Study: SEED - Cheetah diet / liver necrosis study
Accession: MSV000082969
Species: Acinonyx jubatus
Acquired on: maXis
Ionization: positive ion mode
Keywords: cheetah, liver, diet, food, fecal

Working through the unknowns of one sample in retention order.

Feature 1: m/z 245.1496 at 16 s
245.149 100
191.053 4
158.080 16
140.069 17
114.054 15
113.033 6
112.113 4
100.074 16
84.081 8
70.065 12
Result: Composition C11H21N2O4+; not identified further. This scan alone may not settle the call. Confidence 0.97.
Peaks:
- 245.149 precursor
- 158.080 C7H12NO3+ loss of C4H9NO
- 140.069 C7H10NO2+
- 114.054 C5H8NO2+
- 84.081 C5H10N+
- 70.065 C4H8N+

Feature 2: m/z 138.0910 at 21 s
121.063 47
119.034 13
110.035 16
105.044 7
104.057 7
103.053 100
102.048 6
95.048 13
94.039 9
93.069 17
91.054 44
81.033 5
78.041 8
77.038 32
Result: Composition C8H12NO+; not identified further. This scan alone may not settle the call. Confidence 0.97.
Peaks:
- 103.053 C8H7+ loss of H2O + NH3
- 91.054 C7H7+ loss of CH5NO
- 81.033 C5H5O+ loss of C3H7N
- 77.038 C6H5+ loss of C2H7NO

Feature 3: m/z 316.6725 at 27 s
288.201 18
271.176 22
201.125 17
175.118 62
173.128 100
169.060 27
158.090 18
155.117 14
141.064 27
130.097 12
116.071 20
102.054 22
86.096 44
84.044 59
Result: Small ions: 102.054 C4H8NO2+, 86.096 C5H12N+. Possible markers: 86.096 (leucine or isoleucine immonium).

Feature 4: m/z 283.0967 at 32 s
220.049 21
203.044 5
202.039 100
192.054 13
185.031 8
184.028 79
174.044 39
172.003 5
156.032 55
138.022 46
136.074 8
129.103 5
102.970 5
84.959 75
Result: Probably not a sample metabolite as such: calcium adduct ion, CaC11H19N2O4+. Confidence 0.78.

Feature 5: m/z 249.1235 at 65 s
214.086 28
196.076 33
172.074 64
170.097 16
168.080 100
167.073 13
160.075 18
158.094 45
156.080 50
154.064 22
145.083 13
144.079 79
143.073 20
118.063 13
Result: Ion C13H17N2O3+, likely [M+H]+ of C13H16N2O3; structure open. Confidence 0.81.
Structure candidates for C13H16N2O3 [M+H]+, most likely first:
- 2-amino-3-[2-(2-hydroxyethyl)-1H-indol-3-yl]propanoic acid, NC(Cc1c(CCO)[nH]c2ccccc12)C(=O)O 0.26
- NC(CC12COCC1Nc1ccccc12)C(=O)O 0.06
- NC(CC12CCOC1Nc1ccccc12)C(=O)O 0.04
- NC(CC12OCCC1Nc1ccccc12)C(=O)O 0.04
- other 0.60
Peaks:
- 214.086 C13H12NO2+ loss of H2O + NH3
- 196.076 C13H10NO+ loss of 2 H2O + NH3
- 170.097 C12H12N+ loss of CH5NO3
- 168.080 C12H10N+ loss of CH7NO3
- 167.073 C12H9N+•
- 160.075 C10H10NO+ loss of C3H7NO2
- 156.080 C11H10N+ loss of C2H7NO3
- 154.064 C11H8N+ loss of C2H9NO3
- 143.073 C10H9N+•

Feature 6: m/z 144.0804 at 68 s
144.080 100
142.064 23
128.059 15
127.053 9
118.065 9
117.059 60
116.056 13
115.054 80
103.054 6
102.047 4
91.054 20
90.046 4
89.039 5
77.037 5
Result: Composition C10H10N+; not identified further.

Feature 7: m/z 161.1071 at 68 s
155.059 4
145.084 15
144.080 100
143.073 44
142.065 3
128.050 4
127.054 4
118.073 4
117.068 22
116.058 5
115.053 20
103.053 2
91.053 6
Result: Tentative composition C10H13N2+. This ion alone may not settle the call. Confidence 0.85.
Peaks:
- 144.080 C10H10N+ loss of NH3
- 143.073 C10H9N+•
- 91.053 C7H7+ loss of C3H6N2

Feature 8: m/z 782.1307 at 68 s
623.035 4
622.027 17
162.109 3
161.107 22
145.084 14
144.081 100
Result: Small ions: 161.107 C10H13N2+, 144.081 C10H10N+.

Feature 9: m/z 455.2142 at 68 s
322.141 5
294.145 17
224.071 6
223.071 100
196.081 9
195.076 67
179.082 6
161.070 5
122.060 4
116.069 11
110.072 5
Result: Candidate ion formulas, none certain: C20H31N4O8+ (94% of fragment height).

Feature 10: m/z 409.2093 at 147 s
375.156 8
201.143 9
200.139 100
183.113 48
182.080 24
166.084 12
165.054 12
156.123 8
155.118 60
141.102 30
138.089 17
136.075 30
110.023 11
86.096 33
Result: Tentatively Asn-Leu-Tyr, CC(C)CC(NC(=O)C(N)CC(N)=O)C(=O)NC(Cc1ccc(O)cc1)C(=O)O or a related isomer (C19H28N4O6, [M+H]+). Class: Polypeptides. Confidence 0.52.
Structure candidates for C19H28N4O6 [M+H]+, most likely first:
- Asn-Leu-Tyr, CC(C)CC(NC(=O)C(N)CC(N)=O)C(=O)NC(Cc1ccc(O)cc1)C(=O)O 0.42
- Asn-Ile-Tyr, CCC(C)C(NC(=O)C(N)CC(N)=O)C(=O)NC(Cc1ccc(O)cc1)C(=O)O 0.10
- other 0.48
Peaks:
- 200.139 C9H18N3O2+
- 183.113 C9H15N2O2+
- 182.080 C7H10N4O2+•
- 165.054 C9H9O3+
- 155.118 C8H15N2O+
- 141.102 C7H13N2O+
- 138.089 C6H10N4+•
- 136.075 C8H10NO+
- 110.023 C5H4NO2+
- 86.096 C5H12N+

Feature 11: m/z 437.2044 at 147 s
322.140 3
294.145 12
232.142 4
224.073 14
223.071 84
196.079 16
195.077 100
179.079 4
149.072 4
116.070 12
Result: Tentative composition C20H29N4O7+. Confidence 0.58.
Peaks:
- 294.145 C14H20N3O4+
- 223.071 C10H11N2O4+
- 195.077 C9H11N2O3+
- 116.070 C5H10NO2+

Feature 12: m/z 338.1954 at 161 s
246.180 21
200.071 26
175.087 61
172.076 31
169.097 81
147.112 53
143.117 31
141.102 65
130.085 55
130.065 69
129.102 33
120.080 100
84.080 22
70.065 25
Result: Small ions: 147.112 C6H15N2O2+, 141.102 C7H13N2O+, 130.065 C9H8N+, 129.102 C6H13N2O+, 120.080 C8H10N+, 70.065 C4H8N+. Possible markers: 130.065 (indole methylene), 120.080 (phenylalanine immonium), 70.065 (proline immonium).

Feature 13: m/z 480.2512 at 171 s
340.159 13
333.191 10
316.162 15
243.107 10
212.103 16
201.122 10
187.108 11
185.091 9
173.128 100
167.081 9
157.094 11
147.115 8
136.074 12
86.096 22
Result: Small ions: 173.128 C8H17N2O2+, 167.081 C8H11N2O2+, 86.096 C5H12N+. Possible markers: 86.096 (leucine or isoleucine immonium).

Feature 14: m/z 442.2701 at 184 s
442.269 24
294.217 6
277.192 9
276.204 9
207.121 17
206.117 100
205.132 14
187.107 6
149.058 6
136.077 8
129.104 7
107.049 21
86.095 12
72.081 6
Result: Ion C25H36N3O4+, likely [M+H]+ of C25H35N3O4; structure open. Class: Phenols. Confidence 0.83.
Structure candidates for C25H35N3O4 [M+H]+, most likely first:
- O=C(CCc1ccc(O)cc1)NCCCCNCCCNC(=O)CCc1ccc(O)cc1 (in silico) 0.09
- NCCCCN(CCCNC(=O)CCc1ccc(O)cc1)C(=O)CCc1ccc(O)cc1 (in silico) 0.08
- other 0.83
Peaks:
- 442.269 precursor
- 294.217 C16H28N3O2+
- 206.117 C12H16NO2+
- 187.107 C8H15N2O3+
- 107.049 C7H7O+
- 86.095 C5H12N+
- 72.081 C4H10N+

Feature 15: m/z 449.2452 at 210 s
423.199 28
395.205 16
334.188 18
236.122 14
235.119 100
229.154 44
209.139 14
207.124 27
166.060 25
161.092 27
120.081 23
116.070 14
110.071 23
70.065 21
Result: Probably not a sample metabolite as such: magnesium adduct ion, MgC17H37N4O8+. Confidence 0.81.

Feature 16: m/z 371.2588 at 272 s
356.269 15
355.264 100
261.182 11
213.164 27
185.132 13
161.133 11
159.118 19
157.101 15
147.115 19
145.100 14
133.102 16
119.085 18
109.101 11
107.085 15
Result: Composition C24H35O3+; not identified further.

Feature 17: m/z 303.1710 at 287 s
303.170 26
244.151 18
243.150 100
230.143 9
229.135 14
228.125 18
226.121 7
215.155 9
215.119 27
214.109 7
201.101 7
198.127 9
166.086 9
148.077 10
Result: Composition C17H23N2O3+; not identified further.

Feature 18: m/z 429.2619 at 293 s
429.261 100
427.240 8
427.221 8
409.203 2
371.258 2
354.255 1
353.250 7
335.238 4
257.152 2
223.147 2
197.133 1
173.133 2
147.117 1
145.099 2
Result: Composition C24H38NaO5+; not identified further.

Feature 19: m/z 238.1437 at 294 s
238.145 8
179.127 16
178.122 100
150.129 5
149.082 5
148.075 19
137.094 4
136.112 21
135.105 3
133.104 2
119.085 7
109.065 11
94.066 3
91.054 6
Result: Ion C13H20NO3+, likely [M+H]+ of C13H19NO3; structure open. Confidence 0.85.
Peaks:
- 238.145 precursor
- 178.122 C11H16NO+ loss of C2H4O2
- 148.075 C9H10NO+ loss of C4H10O2
- 136.112 C9H14N+
- 119.085 C9H11+
- 109.065 C7H9O+
- 91.054 C7H7+

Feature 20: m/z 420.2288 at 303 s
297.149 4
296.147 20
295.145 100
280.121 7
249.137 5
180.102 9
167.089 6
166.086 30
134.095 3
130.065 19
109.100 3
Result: Tentative composition C25H30N3O3+. Confidence 0.61.
Peaks:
- 295.145 C18H19N2O2+
- 249.137 C17H17N2+
- 180.102 C10H14NO2+
- 166.086 C9H12NO2+
- 130.065 C9H8N+

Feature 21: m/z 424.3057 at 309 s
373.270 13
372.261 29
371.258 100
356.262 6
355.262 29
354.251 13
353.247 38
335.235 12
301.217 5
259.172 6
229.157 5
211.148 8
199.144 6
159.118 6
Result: [M+NH4]+ of C24H38O5; probably 3-Dehydrocholic acid, CC(CCC(=O)O)C1CCC2C3C(O)CC4CC(=O)CCC4(C)C3CC(O)C12C or a near isomer. Confidence 0.84.
Structure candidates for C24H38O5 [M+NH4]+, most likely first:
- 3-Dehydrocholic acid, CC(CCC(=O)O)C1CCC2C3C(O)CC4CC(=O)CCC4(C)C3CC(O)C12C 0.37
- other 0.63
Peaks:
- 371.258 C24H35O3+ loss of 2 H2O + NH3
- 353.247 C24H33O2+ loss of H9NO3
- 229.157 C16H21O+
- 211.148 C16H19+

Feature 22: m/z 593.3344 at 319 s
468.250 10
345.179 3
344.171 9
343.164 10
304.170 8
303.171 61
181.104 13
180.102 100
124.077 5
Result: Tentatively Urobilinogen, CCC1=C(C)C(Cc2[nH]c(Cc3[nH]c(CC4NC(=O)C(C)=C4CC)c(C)c3CCC(=O)O)c(CCC(=O)O)c2C)NC1=O (C33H44N4O6, [M+H]+). Class: Tetrapyrroles and derivatives. Confidence 0.65.
Structure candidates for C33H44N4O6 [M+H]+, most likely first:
- Urobilinogen, CCC1=C(C)C(Cc2[nH]c(Cc3[nH]c(CC4NC(=O)C(C)=C4CC)c(C)c3CCC(=O)O)c(CCC(=O)O)c2C)NC1=O 0.65
- CCC1=C(C)C(Cc2[nH]c(Cc3[nH]c(CC4NC(=O)C(CC)=C4C)c(C)c3CCC(=O)O)c(CCC(=O)O)c2C)NC1=O 0.06
- other 0.29
Peaks:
- 343.164 C19H23N2O4+
- 304.170 C21H22NO+
- 180.102 C10H14NO2+

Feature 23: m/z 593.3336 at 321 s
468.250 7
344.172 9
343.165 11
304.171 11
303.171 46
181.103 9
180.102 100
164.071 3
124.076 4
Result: Tentatively Urobilinogen, CCC1=C(C)C(Cc2[nH]c(Cc3[nH]c(CC4NC(=O)C(C)=C4CC)c(C)c3CCC(=O)O)c(CCC(=O)O)c2C)NC1=O (C33H44N4O6, [M+H]+). Class: Tetrapyrroles and derivatives. Confidence 0.65.
Structure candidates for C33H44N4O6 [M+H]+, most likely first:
- Urobilinogen, CCC1=C(C)C(Cc2[nH]c(Cc3[nH]c(CC4NC(=O)C(C)=C4CC)c(C)c3CCC(=O)O)c(CCC(=O)O)c2C)NC1=O 0.65
- CCC1=C(C)C(Cc2[nH]c(Cc3[nH]c(CC4NC(=O)C(CC)=C4C)c(C)c3CCC(=O)O)c(CCC(=O)O)c2C)NC1=O 0.06
- other 0.29
Peaks:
- 343.165 C19H23N2O4+
- 180.102 C10H14NO2+

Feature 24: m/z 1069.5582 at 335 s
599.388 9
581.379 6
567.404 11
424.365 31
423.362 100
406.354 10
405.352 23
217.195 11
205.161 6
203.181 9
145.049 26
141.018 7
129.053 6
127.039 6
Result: [M+H]+ of C54H84O21; probably Soyasaponin bg, CC1=C(O)C(=O)CC(OC2CC(C)(C)CC3C4=CCC5C6(C)CCC(OC7OC(C(=O)O)C(O)C(O)C7OC7OC(CO)C(O)C(O)C7OC7OC(C)C(O)C(O)C7O)C(C)(CO)C6CCC5(C)C4(C)CCC23C)O1 or a near isomer. Confidence 0.72.
Structure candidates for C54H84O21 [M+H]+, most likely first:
- Soyasaponin bg, CC1=C(O)C(=O)CC(OC2CC(C)(C)CC3C4=CCC5C6(C)CCC(OC7OC(C(=O)O)C(O)C(O)C7OC7OC(CO)C(O)C(O)C7OC7OC(C)C(O)C(O)C7O)C(C)(CO)C6CCC5(C)C4(C)CCC23C)O1 0.72
- other 0.28
Peaks:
- 423.362 C30H47O+
- 405.352 C30H45+
- 217.195 C16H25+
- 145.049 C6H9O4+
- 141.018 C6H5O4+
- 129.053 C6H9O3+
- 127.039 C6H7O3+

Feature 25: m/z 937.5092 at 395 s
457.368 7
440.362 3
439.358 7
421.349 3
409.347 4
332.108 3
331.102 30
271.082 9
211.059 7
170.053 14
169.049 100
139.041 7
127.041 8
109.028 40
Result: Small ions: 169.049 C8H9O4+, 109.028 C6H5O2+.

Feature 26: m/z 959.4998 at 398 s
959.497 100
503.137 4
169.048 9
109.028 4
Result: Tentative composition C49H76NaO17+. This ion alone may not settle the call.

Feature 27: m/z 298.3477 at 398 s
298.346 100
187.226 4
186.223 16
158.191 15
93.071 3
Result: Composition C20H44N+; not identified further. This scan alone may not settle the call.

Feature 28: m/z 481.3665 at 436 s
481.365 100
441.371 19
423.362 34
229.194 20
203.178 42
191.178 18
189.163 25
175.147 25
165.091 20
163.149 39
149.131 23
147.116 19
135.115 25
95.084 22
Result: Ion C30H50NaO3+, likely [M+Na]+ of C30H50O3; structure open. Confidence 0.85.
Peaks:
- 481.365 precursor
- 441.371 C30H49O2+ loss of HNaO
- 423.362 C30H47O+ loss of H3NaO2
- 229.194 C17H25+
- 203.178 C15H23+
- 191.178 C14H23+
- 189.163 C14H21+
- 175.147 C13H19+
- 165.091 C10H13O2+
- 149.131 C11H17+
- 147.116 C11H15+

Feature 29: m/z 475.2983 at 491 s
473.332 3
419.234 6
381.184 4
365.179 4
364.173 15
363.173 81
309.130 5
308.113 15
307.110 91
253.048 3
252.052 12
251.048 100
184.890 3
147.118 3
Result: Ion C28H44O4P+, likely [M+H]+ of C28H43O4P; structure open.
